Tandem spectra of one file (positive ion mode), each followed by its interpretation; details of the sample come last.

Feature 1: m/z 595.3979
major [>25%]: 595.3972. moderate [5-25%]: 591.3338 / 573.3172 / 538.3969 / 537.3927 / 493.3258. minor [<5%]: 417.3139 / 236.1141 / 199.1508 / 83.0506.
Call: Small ions: 83.0506 C5H7O+. No formula scored well. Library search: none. Elutes at 526 s.

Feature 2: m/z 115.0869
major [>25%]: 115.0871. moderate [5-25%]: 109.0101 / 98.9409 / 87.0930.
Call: Best ion formula, uncertain: C5H11N2O+. Elutes at 874 s.

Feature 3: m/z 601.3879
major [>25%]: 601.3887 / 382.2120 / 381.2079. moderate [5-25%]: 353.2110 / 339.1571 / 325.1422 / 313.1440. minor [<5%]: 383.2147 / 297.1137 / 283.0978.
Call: Best ion formula, uncertain: C39H53O5+. (p = 0.53). Elutes at 702 s.
Annotated peaks: 601.3887 C39H53O5+ (precursor) | 381.2079 C24H29O4+ | 353.2110 C23H29O3+ | 339.1571 C21H23O4+ | 325.1422 C20H21O4+ | 313.1440 C19H21O4+

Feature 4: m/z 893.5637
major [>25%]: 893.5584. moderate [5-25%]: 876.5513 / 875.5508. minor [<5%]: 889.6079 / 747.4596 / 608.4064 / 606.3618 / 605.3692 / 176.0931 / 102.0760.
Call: Losses from the precursor: H2O to 875.5508. No formula scored well. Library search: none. Elutes at 664 s.

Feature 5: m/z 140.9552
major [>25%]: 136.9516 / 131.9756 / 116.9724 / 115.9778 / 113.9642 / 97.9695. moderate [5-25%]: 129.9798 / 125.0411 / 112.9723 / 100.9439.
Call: Likely inorganic or metal-containing ion. (p = 0.80). Elutes at 901 s.

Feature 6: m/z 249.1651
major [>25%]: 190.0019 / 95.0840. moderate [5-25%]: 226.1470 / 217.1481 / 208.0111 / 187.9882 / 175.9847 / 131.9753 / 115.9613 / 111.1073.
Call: No formula scored well. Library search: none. Elutes at 623 s.

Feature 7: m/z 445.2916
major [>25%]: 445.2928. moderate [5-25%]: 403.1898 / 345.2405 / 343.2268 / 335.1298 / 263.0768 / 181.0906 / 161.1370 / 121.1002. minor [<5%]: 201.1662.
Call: Best ion formula, uncertain: C25H42NaO5+. This scan alone may not settle the call. Elutes at 554 s.

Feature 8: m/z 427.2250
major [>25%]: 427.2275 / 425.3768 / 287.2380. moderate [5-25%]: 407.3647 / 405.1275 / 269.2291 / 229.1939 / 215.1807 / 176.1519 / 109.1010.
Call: Small ions: 109.1010 C8H13+. No formula scored well. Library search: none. Elutes at 579 s.

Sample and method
Organism: Citrus sinensis
MS platform: maXis 4G
Preparation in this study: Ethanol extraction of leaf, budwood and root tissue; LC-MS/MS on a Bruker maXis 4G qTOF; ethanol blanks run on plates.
Extract: ethanol
Material: Roots
Strain: Parson Brown scion
Setting: orchard grove
Health: Sick
Disease rating: 4
Genotype: rootstock Sour Orange
Dataset: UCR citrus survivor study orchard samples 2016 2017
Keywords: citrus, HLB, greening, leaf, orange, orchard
